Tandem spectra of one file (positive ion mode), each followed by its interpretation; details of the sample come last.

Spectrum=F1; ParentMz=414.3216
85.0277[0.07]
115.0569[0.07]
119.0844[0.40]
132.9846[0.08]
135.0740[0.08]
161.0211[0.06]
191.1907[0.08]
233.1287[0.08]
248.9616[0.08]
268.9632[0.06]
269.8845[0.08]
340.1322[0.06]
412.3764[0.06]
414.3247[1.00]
Small ions: 119.0844 C9H11+, 85.0277 C4H5O2+. tR 206 s.

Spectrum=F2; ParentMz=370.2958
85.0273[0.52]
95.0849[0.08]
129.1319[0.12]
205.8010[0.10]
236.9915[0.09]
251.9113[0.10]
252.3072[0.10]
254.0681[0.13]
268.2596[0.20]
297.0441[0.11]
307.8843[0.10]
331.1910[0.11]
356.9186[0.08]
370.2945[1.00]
Tentative composition C21H40NO4+. tR 208 s.

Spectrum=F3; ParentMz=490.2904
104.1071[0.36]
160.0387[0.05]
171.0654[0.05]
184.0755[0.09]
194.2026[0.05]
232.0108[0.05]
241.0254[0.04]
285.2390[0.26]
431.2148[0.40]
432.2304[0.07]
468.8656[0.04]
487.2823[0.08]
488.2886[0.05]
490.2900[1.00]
Probably LPC 14:0, C22H46NO7P, as [M+Na]+. Estimated probability 0.89. tR 215 s.
Annotated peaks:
104.1071 = C5H14NO+
160.0387 = C9H6NO2+
184.0755 = C12H10NO+
431.2148 = C19H37NaO7P+
490.2900 = C22H46NNaO7P+ (precursor)

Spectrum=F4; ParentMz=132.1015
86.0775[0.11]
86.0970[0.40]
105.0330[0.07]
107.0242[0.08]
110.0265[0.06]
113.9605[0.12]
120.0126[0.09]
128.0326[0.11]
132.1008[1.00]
C6H14NO2+; most likely C6H13NO2 as [M+H]+. No structure assigned. tR 220 s.

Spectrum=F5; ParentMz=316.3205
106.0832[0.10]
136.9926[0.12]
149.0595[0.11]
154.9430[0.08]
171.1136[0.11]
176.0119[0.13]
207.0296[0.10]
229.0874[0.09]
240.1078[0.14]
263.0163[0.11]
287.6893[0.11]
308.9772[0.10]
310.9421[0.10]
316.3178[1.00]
Tentative composition C19H42NO2+. tR 222 s.

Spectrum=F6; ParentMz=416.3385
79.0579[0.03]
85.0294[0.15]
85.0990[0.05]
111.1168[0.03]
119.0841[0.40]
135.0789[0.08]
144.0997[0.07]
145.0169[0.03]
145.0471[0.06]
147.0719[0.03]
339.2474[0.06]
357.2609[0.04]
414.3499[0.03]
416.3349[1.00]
Small ions: 119.0841 C9H11+, 111.1168 C8H15+. tR 229 s.

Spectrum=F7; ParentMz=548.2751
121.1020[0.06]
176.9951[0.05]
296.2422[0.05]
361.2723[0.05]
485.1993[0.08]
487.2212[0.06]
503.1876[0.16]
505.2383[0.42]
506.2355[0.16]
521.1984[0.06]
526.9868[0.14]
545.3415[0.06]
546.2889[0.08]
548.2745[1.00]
Ion formula C27H44NNaO7P+; adduct and structure open. This ion alone may not settle the call. tR 242 s.

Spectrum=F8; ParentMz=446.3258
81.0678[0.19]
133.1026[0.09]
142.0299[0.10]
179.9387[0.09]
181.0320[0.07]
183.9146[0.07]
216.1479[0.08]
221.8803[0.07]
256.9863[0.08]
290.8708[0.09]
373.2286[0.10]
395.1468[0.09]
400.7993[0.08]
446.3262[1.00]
Tentative composition C27H44NO4+. tR 242 s.

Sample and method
Sample origin: Mus musculus
Acquired on: Bruker impact HD (Q-TOF)
Study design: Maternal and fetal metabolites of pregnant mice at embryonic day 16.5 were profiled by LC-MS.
Time: embryonic day 16.5
Project: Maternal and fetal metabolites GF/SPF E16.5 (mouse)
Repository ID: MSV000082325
